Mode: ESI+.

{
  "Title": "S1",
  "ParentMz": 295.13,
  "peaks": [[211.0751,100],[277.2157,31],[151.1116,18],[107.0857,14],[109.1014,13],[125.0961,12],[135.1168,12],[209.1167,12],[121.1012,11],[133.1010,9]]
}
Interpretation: Small ions: 151.1116 C10H15O+, 135.1168 C10H15+, 133.1010 C10H13+, 125.0961 C8H13O+, 109.1014 C8H13+, 107.0857 C8H11+. tR 4.1 min.

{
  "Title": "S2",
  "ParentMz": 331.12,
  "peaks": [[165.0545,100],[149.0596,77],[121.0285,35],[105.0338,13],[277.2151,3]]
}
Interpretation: Not annotated. tR 4.2 min.

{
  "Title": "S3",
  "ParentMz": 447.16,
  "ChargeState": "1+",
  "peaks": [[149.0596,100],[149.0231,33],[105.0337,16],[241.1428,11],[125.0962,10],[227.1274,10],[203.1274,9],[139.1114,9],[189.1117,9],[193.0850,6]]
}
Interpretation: Small ions: 139.1114 C9H15O+, 125.0962 C8H13O+. tR 4.2 min.

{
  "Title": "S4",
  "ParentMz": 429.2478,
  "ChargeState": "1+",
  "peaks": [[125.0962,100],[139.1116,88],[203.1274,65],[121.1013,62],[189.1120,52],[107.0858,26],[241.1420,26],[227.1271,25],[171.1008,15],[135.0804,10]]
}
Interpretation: Small ions: 139.1116 C9H15O+, 135.0804 C9H11O+, 125.0962 C8H13O+, 107.0858 C8H11+. tR 4.1 min.

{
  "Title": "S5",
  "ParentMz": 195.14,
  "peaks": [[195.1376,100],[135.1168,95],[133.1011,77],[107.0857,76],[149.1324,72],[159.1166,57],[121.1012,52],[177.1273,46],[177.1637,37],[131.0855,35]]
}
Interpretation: Small ions: 107.0857 C8H11+. tR 4.2 min.

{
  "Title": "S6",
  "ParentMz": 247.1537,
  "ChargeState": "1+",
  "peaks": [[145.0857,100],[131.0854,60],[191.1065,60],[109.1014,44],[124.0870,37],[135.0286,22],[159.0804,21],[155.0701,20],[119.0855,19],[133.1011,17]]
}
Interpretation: Small ions: 145.0857 C7H13O3+, 124.0870 C6H10N3+, 109.1014 C8H13+. tR 4.2 min.

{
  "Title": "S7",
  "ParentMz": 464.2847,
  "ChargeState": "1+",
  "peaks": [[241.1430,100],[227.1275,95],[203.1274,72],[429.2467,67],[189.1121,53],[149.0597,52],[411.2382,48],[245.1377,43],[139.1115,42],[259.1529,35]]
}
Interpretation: Small ions: 139.1115 C9H15O+. tR 4.2 min.

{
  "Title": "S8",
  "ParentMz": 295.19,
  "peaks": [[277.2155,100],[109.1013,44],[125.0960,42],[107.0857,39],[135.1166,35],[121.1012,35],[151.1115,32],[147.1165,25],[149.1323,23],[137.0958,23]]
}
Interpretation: Small ions: 151.1115 C10H15O+, 149.1323 C11H17+, 147.1165 C11H15+, 137.0958 C9H13O+, 135.1166 C10H15+, 125.0960 C8H13O+, 109.1013 C8H13+, 107.0857 C8H11+. tR 4.2 min.

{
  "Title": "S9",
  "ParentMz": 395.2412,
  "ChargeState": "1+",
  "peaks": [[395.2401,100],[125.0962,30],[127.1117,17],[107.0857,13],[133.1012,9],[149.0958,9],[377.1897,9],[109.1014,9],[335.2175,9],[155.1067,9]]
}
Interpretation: Small ions: 155.1067 C9H15O2+, 149.0958 C10H13O+, 133.1012 C10H13+, 127.1117 C8H15O+, 125.0962 C8H13O+, 109.1014 C8H13+, 107.0857 C8H11+. tR 4.2 min.

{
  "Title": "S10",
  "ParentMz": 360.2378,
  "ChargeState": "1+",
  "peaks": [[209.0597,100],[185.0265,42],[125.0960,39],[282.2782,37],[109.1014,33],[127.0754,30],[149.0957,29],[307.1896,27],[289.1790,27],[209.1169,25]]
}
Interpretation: Small ions: 149.0957 C10H13O+, 127.0754 C7H11O2+, 125.0960 C8H13O+, 109.1014 C8H13+. tR 4.2 min.

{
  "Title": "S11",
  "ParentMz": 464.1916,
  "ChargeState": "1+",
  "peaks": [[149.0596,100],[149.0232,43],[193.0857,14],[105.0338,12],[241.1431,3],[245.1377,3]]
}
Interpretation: Not annotated. tR 4.2 min.

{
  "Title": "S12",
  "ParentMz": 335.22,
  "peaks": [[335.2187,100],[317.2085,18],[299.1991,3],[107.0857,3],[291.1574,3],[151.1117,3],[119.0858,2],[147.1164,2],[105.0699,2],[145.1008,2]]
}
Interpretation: Small ions: 151.1117 C10H15O+, 147.1164 C11H15+, 145.1008 C11H13+, 119.0858 C9H11+, 107.0857 C8H11+, 105.0699 C8H9+. tR 4.2 min.

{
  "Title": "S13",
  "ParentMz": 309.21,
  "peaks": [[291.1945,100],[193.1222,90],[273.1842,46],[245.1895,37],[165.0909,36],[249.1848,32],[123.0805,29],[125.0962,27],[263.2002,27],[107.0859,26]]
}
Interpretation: Small ions: 107.0859 C8H11+. tR 4.2 min.

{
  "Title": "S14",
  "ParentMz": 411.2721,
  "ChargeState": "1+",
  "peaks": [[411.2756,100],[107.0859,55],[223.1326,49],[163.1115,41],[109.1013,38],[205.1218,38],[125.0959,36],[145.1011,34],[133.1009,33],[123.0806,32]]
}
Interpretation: Small ions: 163.1115 C11H15O+, 145.1011 C11H13+, 133.1009 C10H13+, 125.0959 C8H13O+, 123.0806 C8H11O+, 109.1013 C8H13+, 107.0859 C8H11+. tR 4.2 min.

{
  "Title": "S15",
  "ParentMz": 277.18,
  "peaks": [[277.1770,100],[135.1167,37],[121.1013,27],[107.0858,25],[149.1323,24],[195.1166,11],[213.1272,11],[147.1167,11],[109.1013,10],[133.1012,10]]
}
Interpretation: Small ions: 149.1323 C11H17+, 147.1167 C11H15+, 135.1167 C10H15+, 133.1012 C10H13+, 109.1013 C8H13+, 107.0858 C8H11+. tR 4.2 min.

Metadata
Organisms in the study include: Homo sapiens, Felis catus
Instrument: qExactive
Method: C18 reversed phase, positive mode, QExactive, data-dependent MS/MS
Extract: 70% methanol swab extract
Data set: Fermentation Festival Samples GNPS
Accession: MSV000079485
